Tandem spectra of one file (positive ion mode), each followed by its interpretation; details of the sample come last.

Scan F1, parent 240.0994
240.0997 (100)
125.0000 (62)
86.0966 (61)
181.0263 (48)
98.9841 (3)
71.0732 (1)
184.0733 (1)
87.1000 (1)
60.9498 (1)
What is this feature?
Tentatively C[N+](C)(C)CCOP(=O)(O)OCCC=O or a related isomer (C8H19NO5P, [M]+). (p = 0.50). Observed at 6.0 min.
Fragment ions: m/z 86.0966 C5H12N+ loss of C3H7O5P | m/z 98.9841 H4O4P+ loss of C8H15NO | m/z 125.0000 C2H6O4P+ loss of C6H13NO | m/z 181.0263 C5H10O5P+ loss of C3H9N | m/z 240.0997 C8H19NO5P+ precursor
Structure candidates, most likely first: Glycero-3-phosphocholine, C[N+](C)(C)CCOP(=O)([O-])OCC(O)CO as [M+H-H2O]+ 0.30 | C[N+](C)(C)CCOP(=O)(O)OCCC=O as [M]+ 0.21 | C[N+](C)(C)CCOP(=O)([O-])OCC1CO1 as [M+H]+ 0.06 | 2-oxopropyl 2-(trimethylazaniumyl)ethyl phosphate, CC(=O)COP(=O)([O-])OCC[N+](C)(C)C as [M]+ 0.06 | other 0.37

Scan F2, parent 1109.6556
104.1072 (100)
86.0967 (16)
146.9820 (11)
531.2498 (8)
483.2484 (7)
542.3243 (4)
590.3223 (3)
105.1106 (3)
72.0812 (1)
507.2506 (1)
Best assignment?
Tentative composition C56H100N2NaO14P2+. (p = 0.64). Observed at 6.0 min.
Fragment ions: m/z 86.0967 C5H12N+ | m/z 104.1072 C5H14NO+ | m/z 146.9820 C2H5NaO4P+

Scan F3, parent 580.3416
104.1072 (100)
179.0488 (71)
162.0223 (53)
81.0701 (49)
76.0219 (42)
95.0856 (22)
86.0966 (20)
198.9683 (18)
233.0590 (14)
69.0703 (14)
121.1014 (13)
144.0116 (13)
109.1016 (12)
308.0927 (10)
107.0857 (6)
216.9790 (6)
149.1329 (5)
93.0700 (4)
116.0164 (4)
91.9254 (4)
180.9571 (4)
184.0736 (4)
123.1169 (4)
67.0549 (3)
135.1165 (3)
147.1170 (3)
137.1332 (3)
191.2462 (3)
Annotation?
Tentatively CC(C)=CCCC(C)=CCCC(C)=CCCC(C)=CCSCC(NC(=O)CCC(N)C(=O)O)C(=O)NCC(=O)O or a related isomer (C30H49N3O6S, [M+H]+). (p = 0.53). Observed at 6.1 min.
Fragment ions: m/z 69.0703 C5H9+ | m/z 76.0219 C2H6NS+ | m/z 81.0701 C6H9+ | m/z 86.0966 C5H12N+ | m/z 93.0700 C7H9+ | m/z 95.0856 C7H11+ | m/z 104.1072 C5H14NO+ | m/z 107.0857 C8H11+ | m/z 109.1016 C8H13+ | m/z 116.0164 C4H6NOS+ | m/z 121.1014 C9H13+ | m/z 144.0116 C5H6NO2S+ | m/z 149.1329 C11H17+ | m/z 162.0223 C5H8NO3S+ | m/z 233.0590 C8H13N2O4S+
Structure candidates for C30H49N3O6S [M+H]+, most likely first: CC(C)=CCCC(C)=CCCC(C)=CCCC(C)=CCSCC(NC(=O)CCC(N)C(=O)O)C(=O)NCC(=O)O 0.53 | CC(C)=CCCC(C)=CCCC(C)=CCCC(C)=CCNC(CCC(=O)NC(CS)C(=O)NCC(=O)O)C(=O)O 0.08 | other 0.39

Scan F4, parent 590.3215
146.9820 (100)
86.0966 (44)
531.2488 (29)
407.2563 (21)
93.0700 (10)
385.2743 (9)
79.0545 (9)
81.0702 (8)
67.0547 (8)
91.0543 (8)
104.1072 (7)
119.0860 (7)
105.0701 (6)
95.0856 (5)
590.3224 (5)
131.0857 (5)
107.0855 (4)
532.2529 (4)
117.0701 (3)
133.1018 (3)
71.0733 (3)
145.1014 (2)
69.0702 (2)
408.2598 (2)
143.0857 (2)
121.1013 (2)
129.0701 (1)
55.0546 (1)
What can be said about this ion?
A weak lead: LPC 22:6, C30H50NO7P, [M+Na]+. (p = 0.60). Observed at 6.0 min.
Fragment ions: m/z 67.0547 C5H7+ | m/z 79.0545 C6H7+ | m/z 81.0702 C6H9+ | m/z 86.0966 C5H12N+ | m/z 91.0543 C7H7+ | m/z 93.0700 C7H9+ | m/z 95.0856 C7H11+ | m/z 104.1072 C5H14NO+ | m/z 105.0701 C8H9+ | m/z 119.0860 C9H11+ | m/z 131.0857 C10H11+ | m/z 146.9820 C2H5NaO4P+ | m/z 385.2743 C25H37O3+ | m/z 531.2488 C27H41NaO7P+ loss of C3H9N | m/z 590.3224 C30H50NNaO7P+ precursor

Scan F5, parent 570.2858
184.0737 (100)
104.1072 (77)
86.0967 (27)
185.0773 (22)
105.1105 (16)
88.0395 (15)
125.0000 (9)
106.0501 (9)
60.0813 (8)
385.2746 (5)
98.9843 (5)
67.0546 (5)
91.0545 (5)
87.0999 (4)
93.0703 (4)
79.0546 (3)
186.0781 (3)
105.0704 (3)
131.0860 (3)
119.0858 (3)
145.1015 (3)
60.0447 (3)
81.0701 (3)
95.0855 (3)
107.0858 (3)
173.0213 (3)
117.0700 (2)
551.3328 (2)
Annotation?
By mass alone: 106.0501 C3H8NO3+, 104.1072 C5H14NO+, 88.0395 C3H6NO2+, 86.0967 C5H12N+, 60.0813 C3H10N+. Often a marker: 104.1072 (choline); isomers are possible. Observed at 6.0 min.

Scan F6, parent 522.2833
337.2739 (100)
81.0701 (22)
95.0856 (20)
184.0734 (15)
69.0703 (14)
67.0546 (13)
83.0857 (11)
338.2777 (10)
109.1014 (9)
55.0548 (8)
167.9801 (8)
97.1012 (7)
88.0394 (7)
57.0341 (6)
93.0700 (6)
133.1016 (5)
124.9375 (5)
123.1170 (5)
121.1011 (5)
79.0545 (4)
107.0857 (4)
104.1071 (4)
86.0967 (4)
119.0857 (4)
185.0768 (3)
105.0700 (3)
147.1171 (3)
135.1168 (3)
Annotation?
A weak lead: LPS 18:2, C24H44NO9P, [M+H]+. (p = 0.52). Observed at 5.9 min.
Fragment ions: m/z 55.0548 C4H7+ | m/z 57.0341 C3H5O+ | m/z 67.0546 C5H7+ | m/z 69.0703 C5H9+ | m/z 81.0701 C6H9+ | m/z 83.0857 C6H11+ | m/z 88.0394 C3H6NO2+ | m/z 93.0700 C7H9+ | m/z 95.0856 C7H11+ | m/z 97.1012 C7H13+ | m/z 109.1014 C8H13+ | m/z 121.1011 C9H13+ | m/z 123.1170 C9H15+ | m/z 133.1016 C10H13+ | m/z 184.0734 C5H15NO4P+ | m/z 337.2739 C21H37O3+ loss of C3H8NO6P

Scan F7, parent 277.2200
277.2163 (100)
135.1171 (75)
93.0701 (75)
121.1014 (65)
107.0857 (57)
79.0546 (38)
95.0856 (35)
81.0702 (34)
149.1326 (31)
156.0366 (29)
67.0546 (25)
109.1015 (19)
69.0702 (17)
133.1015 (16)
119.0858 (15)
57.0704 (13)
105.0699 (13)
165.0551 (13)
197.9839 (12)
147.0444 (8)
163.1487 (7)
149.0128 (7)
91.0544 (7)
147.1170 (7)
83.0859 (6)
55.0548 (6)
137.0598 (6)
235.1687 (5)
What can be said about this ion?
By mass alone: 69.0702 C5H9+, 67.0546 C5H7+, 57.0704 C4H9+, 55.0548 C4H7+. Formula candidates: C15H33O2S+, score 0.24. Observed at 6.0 min.

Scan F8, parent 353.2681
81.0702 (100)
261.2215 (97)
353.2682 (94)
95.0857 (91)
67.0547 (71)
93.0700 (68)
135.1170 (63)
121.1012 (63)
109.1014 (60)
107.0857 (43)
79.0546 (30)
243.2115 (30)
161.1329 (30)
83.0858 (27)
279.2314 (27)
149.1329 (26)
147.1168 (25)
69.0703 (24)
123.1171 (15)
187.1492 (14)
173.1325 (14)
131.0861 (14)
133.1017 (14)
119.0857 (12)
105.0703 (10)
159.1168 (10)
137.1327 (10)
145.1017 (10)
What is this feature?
A weak lead: MG 18:3, C21H36O4, [M+H]+. (p = 0.57). Observed at 6.0 min.
Fragment ions: m/z 67.0547 C5H7+ | m/z 69.0703 C5H9+ | m/z 79.0546 C6H7+ | m/z 81.0702 C6H9+ | m/z 83.0858 C6H11+ | m/z 93.0700 C7H9+ | m/z 95.0857 C7H11+ | m/z 105.0703 C8H9+ | m/z 107.0857 C8H11+ | m/z 109.1014 C8H13+ | m/z 119.0857 C9H11+ | m/z 121.1012 C9H13+ | m/z 123.1171 C9H15+ | m/z 131.0861 C10H11+ | m/z 133.1017 C10H13+ | m/z 135.1170 C10H15+ | m/z 137.1327 C10H17+ | m/z 145.1017 C11H13+ | m/z 147.1168 C11H15+ | m/z 149.1329 C11H17+ | m/z 159.1168 C12H15+ loss of C9H22O4 | m/z 161.1329 C12H17+ loss of C9H20O4 | m/z 173.1325 C13H17+ loss of C8H20O4 | m/z 187.1492 C14H19+ loss of C7H18O4 | m/z 243.2115 C18H27+ loss of C3H10O4 | m/z 261.2215 C18H29O+ loss of C3H8O3 | m/z 279.2314 C18H31O2+ loss of C3H6O2 | m/z 353.2682 C21H37O4+ precursor

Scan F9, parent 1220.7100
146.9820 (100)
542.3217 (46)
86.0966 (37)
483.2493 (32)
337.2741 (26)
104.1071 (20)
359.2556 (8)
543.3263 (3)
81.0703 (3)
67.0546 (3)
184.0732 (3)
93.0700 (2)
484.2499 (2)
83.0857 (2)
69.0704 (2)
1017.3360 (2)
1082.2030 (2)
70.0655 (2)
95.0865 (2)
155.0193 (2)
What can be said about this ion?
By mass alone: 104.1071 C5H14NO+, 86.0966 C5H12N+. Often a marker: 104.1071 (choline); isomers are possible. Observed at 5.9 min.

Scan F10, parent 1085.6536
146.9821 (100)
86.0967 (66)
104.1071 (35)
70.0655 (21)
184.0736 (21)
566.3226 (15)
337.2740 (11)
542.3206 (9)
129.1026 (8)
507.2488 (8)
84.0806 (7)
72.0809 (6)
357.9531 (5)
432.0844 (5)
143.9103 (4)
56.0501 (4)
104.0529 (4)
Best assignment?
A weak lead: LPC 19:3, C27H50NO7P, [2M+Na]+. Another ion of the same compound would help confirm this. (p = 0.58). Observed at 6.0 min.
Fragment ions: m/z 56.0501 C3H6N+ | m/z 70.0655 C4H8N+ | m/z 72.0809 C4H10N+ | m/z 84.0806 C5H10N+ | m/z 86.0967 C5H12N+ | m/z 104.1071 C5H14NO+ | m/z 146.9821 C2H5NaO4P+

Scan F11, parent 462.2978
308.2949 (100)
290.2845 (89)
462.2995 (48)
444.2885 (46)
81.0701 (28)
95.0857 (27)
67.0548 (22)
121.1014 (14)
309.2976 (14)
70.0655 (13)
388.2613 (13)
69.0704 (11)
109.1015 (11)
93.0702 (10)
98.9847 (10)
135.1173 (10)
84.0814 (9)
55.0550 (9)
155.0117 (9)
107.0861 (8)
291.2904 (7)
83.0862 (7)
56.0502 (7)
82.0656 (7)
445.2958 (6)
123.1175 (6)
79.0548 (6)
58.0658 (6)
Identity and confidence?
Probably LPE O-18:3, C23H44NO6P, as [M+H]+. (p = 0.85). Observed at 6.2 min.
Fragment ions: m/z 55.0550 C4H7+ | m/z 56.0502 C3H6N+ | m/z 58.0658 C3H8N+ | m/z 67.0548 C5H7+ | m/z 69.0704 C5H9+ | m/z 70.0655 C4H8N+ | m/z 79.0548 C6H7+ | m/z 81.0701 C6H9+ | m/z 82.0656 C5H8N+ | m/z 83.0862 C6H11+ | m/z 84.0814 C5H10N+ | m/z 93.0702 C7H9+ | m/z 95.0857 C7H11+ | m/z 98.9847 H4O4P+ | m/z 107.0861 C8H11+ | m/z 109.1015 C8H13+ | m/z 121.1014 C9H13+ | m/z 123.1175 C9H15+ | m/z 135.1173 C10H15+ | m/z 290.2845 C20H36N+ loss of C3H9O6P | m/z 308.2949 C20H38NO+ loss of C3H7O5P | m/z 388.2613 C20H39NO4P+ loss of C3H6O2 | m/z 444.2885 C23H43NO5P+ loss of H2O | m/z 462.2995 C23H45NO6P+ precursor

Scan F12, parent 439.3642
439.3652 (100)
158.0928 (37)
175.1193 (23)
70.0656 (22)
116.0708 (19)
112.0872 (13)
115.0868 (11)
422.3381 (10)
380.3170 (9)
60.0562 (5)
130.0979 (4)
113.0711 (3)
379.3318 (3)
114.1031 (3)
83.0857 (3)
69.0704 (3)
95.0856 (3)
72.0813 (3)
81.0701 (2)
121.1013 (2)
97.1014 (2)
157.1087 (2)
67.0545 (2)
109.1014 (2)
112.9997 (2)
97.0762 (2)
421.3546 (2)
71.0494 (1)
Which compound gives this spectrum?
A weak lead: FA 18:1 amide of arginine, C24H46N4O3, [M+H]+. (p = 0.53). Observed at 6.2 min.
Fragment ions: m/z 67.0545 C5H7+ | m/z 69.0704 C5H9+ | m/z 70.0656 C4H8N+ | m/z 72.0813 C4H10N+ | m/z 81.0701 C6H9+ | m/z 83.0857 C6H11+ | m/z 95.0856 C7H11+ | m/z 97.0762 C5H9N2+ | m/z 97.1014 C7H13+ | m/z 109.1014 C8H13+ | m/z 112.0872 C5H10N3+ | m/z 113.0711 C5H9N2O+ | m/z 114.1031 C5H12N3+ | m/z 115.0868 C5H11N2O+ | m/z 116.0708 C5H10NO2+ | m/z 121.1013 C9H13+ | m/z 130.0979 C5H12N3O+ | m/z 157.1087 C6H13N4O+ | m/z 158.0928 C6H12N3O2+ | m/z 175.1193 C6H15N4O2+ | m/z 379.3318 C23H43N2O2+ loss of CH4N2O | m/z 380.3170 C23H42NO3+ loss of CH5N3 | m/z 421.3546 C24H45N4O2+ loss of H2O | m/z 422.3381 C24H44N3O3+ loss of NH3 | m/z 439.3652 C24H47N4O3+ precursor

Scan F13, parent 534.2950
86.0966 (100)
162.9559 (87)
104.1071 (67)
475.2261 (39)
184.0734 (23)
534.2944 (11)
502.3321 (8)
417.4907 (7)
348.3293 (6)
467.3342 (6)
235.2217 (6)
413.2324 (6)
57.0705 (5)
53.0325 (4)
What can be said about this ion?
Ion C24H50KNO7P+, likely [M+K]+ of C24H50NO7P; structure open. Likely class: Glycerophospholipids. (p = 0.96). Observed at 6.1 min.
Fragment ions: m/z 57.0705 C4H9+ | m/z 86.0966 C5H12N+ | m/z 104.1071 C5H14NO+ | m/z 162.9559 C2H5KO4P+ | m/z 534.2944 C24H50KNO7P+ precursor

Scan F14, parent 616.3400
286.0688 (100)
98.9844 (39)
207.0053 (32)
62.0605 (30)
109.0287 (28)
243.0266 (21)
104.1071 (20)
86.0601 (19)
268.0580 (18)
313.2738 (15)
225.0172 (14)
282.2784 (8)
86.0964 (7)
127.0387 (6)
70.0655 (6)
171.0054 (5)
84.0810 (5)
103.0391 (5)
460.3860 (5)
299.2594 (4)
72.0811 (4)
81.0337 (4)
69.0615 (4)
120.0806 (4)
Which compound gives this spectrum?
By mass alone: 109.0287 C6H5O2+, 104.1071 C5H14NO+, 86.0964 C5H12N+, 86.0601 C4H8NO+, 70.0655 C4H8N+, 62.0605 C2H8NO+. Often a marker: 104.1071 (choline); isomers are possible. Observed at 6.0 min.

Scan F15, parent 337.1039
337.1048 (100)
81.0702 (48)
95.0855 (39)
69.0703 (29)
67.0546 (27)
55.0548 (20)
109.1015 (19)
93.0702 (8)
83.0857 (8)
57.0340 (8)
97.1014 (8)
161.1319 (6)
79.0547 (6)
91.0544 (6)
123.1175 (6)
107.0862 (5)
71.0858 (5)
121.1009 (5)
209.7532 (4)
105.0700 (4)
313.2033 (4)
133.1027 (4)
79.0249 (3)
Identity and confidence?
Ion C18H18NaO5+, likely [M+Na]+ of C18H18O5; structure open. (p = 0.77). Observed at 6.2 min.
Fragment ions: m/z 55.0548 C4H7+ | m/z 57.0340 C3H5O+ | m/z 67.0546 C5H7+ | m/z 69.0703 C5H9+ | m/z 71.0858 C5H11+ | m/z 79.0547 C6H7+ | m/z 81.0702 C6H9+ | m/z 83.0857 C6H11+ | m/z 91.0544 C7H7+ | m/z 93.0702 C7H9+ | m/z 95.0855 C7H11+ | m/z 97.1014 C7H13+ | m/z 105.0700 C8H9+ | m/z 107.0862 C8H11+ | m/z 109.1015 C8H13+ | m/z 121.1009 C9H13+ | m/z 337.1048 C18H18NaO5+ precursor

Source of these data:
Sample origin: Mus musculus
Mass spectrometer: Q Exactive
Preparation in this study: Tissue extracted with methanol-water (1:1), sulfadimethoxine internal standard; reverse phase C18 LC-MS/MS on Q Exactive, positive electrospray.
Extract: methanol-water (1:1)
Method: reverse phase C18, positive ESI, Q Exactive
Data set: ABX 3D Mouse Plates 1-16
